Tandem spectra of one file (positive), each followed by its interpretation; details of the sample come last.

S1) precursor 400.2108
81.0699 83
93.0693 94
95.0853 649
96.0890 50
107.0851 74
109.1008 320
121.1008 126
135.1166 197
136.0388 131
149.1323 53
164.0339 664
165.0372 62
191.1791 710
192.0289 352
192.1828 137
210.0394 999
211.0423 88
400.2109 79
Tentative composition C23H30NO5+. Estimated probability 0.51. Retention time: 7.9 min.

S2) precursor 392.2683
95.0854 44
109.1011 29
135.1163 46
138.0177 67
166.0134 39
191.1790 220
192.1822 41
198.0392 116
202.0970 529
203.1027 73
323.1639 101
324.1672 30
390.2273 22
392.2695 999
Tentative composition C25H34N3O+. Estimated probability 0.64. Retention time: 7.9 min.

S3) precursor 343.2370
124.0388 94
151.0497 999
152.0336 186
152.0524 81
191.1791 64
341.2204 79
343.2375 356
Likely formula C21H30N2O2 ([M+H]+, ion C21H31N2O2+). Estimated probability 0.71. Retention time: 8.0 min.
Ranked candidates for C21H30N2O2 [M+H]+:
0.29 C=C1CCCC2C1(C)CCC(C)C2(C)CC1=C(N)C(=O)C=C(N)C1=O
0.71 something else

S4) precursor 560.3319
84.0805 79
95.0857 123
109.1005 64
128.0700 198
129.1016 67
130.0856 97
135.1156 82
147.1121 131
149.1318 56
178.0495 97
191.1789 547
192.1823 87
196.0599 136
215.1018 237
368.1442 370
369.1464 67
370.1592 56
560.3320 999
Tentative composition C30H46N3O7+. Estimated probability 0.65. Retention time: 8.0 min.

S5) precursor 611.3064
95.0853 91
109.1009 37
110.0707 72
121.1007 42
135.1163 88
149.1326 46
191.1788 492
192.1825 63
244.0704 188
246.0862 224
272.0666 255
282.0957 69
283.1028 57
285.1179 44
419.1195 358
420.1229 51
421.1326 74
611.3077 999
Fragments with one fitting formula: 149.1326 C11H17+, 109.1009 C8H13+, 95.0853 C7H11+. Retention time: 8.0 min.

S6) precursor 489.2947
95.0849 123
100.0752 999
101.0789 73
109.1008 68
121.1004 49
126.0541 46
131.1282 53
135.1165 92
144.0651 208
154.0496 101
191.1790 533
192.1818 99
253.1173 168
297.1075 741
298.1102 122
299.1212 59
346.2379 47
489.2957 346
Fragments with one fitting formula: 144.0651 C6H10NO3+, 131.1282 C5H15N4+, 109.1008 C8H13+. Retention time: 8.0 min.

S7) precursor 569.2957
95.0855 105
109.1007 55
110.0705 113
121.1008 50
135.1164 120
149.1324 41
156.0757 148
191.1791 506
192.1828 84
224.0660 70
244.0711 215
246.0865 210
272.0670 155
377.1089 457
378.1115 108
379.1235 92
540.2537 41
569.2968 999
Fragments with one fitting formula: 149.1324 C11H17+, 109.1007 C8H13+, 95.0855 C7H11+. Retention time: 8.0 min.

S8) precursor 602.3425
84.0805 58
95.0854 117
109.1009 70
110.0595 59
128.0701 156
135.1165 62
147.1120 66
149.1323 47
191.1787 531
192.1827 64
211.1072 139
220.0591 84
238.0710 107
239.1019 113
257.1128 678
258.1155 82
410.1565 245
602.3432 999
Fragments with one fitting formula: 147.1120 C6H15N2O2+, 109.1009 C8H13+, 95.0854 C7H11+. Retention time: 8.0 min.

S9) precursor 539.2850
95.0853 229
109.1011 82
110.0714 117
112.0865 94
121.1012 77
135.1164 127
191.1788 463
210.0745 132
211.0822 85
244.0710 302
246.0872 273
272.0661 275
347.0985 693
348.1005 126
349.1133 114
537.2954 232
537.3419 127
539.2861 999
Fragments with one fitting formula: 109.1011 C8H13+, 95.0853 C7H11+. Retention time: 8.1 min.

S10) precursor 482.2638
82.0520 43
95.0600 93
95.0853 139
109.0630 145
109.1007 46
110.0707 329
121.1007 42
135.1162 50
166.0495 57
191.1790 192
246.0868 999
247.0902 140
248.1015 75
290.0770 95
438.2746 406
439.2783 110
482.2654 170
Mass differences fit CO2 to 438.2746. Tentative composition C27H36N3O5+. Estimated probability 0.65. Retention time: 8.1 min.

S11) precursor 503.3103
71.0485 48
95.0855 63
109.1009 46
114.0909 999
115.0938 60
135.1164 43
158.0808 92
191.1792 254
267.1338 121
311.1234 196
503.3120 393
Tentative composition C28H43N2O6+. Estimated probability 0.51. Retention time: 8.1 min.

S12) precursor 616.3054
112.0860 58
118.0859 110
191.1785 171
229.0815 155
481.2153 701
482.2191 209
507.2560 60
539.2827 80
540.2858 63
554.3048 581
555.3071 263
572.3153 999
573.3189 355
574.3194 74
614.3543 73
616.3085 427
Mass differences fit CO2 to 572.3153. Fragments with one fitting formula: 118.0859 C5H12NO2+. Retention time: 8.1 min.

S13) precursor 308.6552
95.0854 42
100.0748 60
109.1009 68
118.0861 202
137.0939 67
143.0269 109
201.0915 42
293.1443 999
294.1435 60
Unassigned. Retention time: 8.1 min.

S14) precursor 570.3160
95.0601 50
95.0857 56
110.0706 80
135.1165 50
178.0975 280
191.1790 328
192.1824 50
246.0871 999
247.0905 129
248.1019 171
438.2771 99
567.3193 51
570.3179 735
Fragments with one fitting formula: 95.0857 C7H11+. Retention time: 8.1 min.

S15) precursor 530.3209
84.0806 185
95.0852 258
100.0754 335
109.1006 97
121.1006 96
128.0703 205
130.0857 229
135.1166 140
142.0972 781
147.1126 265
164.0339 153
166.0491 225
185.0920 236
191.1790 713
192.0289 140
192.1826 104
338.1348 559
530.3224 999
Fragments with one fitting formula: 95.0852 C7H11+, 84.0806 C5H10N+. Possible markers: 84.0806 (lysine or pipecolate immonium). Ranked ion formulas (unconfirmed): C29H44N3O6+ (score 0.16, explains 93%). Retention time: 8.2 min.

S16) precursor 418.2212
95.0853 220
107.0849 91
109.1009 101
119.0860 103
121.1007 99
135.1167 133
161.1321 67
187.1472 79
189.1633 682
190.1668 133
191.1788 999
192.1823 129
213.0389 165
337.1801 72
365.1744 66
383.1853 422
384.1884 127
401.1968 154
Mass differences fit NH3 to 401.1968, H2O + NH3 to 383.1853. Tentative composition C23H32NO6+. Estimated probability 0.66. Retention time: 8.2 min.

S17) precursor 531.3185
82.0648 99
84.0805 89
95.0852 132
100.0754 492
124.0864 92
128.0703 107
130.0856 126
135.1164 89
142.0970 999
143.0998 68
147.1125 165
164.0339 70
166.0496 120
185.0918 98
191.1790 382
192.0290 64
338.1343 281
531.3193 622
Fragments with one fitting formula: 95.0852 C7H11+, 84.0805 C5H10N+, 82.0648 C5H8N+. Retention time: 8.2 min.

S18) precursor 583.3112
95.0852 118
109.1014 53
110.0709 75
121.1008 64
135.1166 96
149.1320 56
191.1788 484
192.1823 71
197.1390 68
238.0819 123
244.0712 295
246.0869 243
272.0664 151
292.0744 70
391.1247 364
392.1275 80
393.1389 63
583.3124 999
Fragments with one fitting formula: 149.1320 C11H17+, 109.1014 C8H13+, 95.0852 C7H11+. Retention time: 8.2 min.

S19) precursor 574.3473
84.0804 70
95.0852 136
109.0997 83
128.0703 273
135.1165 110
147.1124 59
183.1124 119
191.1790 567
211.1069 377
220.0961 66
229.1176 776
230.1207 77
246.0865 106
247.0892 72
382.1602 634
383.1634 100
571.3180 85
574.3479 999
Fragments with one fitting formula: 95.0852 C7H11+, 84.0804 C5H10N+. Retention time: 8.2 min.

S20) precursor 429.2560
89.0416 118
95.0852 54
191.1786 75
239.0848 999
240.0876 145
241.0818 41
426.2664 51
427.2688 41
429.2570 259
Fragments with one fitting formula: 95.0852 C7H11+. Ranked ion formulas (unconfirmed): C25H37N2O2S+ (score 0.12, explains 69%). Retention time: 8.2 min.

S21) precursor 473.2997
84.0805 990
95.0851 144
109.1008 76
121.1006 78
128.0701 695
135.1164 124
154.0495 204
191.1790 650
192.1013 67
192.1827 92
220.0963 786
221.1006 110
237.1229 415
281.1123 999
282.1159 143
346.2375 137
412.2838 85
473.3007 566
Likely formula C27H40N2O5 ([M+H]+, ion C27H41N2O5+). Estimated probability 0.77. Retention time: 8.2 min.
Ranked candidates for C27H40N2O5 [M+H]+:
0.24 CC1=CCCC2C1(C)CCC(C)C2(C)CC1=C(O)C(=O)C=C(NCCCCC(N)C(=O)O)C1=O (in silico)
0.76 something else

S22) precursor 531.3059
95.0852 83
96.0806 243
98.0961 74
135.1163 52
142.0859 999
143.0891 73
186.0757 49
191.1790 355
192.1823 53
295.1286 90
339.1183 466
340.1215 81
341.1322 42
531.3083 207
Fragments with one fitting formula: 98.0961 C6H12N+, 96.0806 C6H10N+, 95.0852 C7H11+. Ranked ion formulas (unconfirmed): C29H43N2O7+ (score 0.78, explains 88%). The first would be C29H42N2O7 as [M+H]+. Retention time: 8.3 min.

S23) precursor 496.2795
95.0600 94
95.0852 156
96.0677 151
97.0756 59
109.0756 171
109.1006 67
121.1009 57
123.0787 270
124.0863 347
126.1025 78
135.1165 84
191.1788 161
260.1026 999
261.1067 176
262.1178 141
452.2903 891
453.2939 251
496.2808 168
Mass differences fit CO2 to 452.2903. Fragments with one fitting formula: 109.0756 C6H9N2+, 95.0852 C7H11+, 95.0600 C5H7N2+. Retention time: 8.3 min.

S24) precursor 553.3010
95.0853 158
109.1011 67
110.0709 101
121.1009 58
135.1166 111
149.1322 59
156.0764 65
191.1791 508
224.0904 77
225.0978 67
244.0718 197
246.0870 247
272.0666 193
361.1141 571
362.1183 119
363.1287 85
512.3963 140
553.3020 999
Fragments with one fitting formula: 149.1322 C11H17+, 109.1011 C8H13+, 95.0853 C7H11+. Retention time: 8.3 min.

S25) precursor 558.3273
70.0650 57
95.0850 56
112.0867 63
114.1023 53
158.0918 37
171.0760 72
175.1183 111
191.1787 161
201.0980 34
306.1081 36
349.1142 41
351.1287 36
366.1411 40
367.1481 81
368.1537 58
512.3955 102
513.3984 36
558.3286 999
Fragments with one fitting formula: 70.0650 C4H8N+. Possible markers: 70.0650 (proline immonium). Retention time: 8.3 min.

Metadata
Organism or sample type: Dactylospongia (sponge)
Method: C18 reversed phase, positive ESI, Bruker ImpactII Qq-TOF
Extract: dichloromethane-methanol (1:1)
Material: frozen sponge tissue
Setting: Solomon Islands
Project: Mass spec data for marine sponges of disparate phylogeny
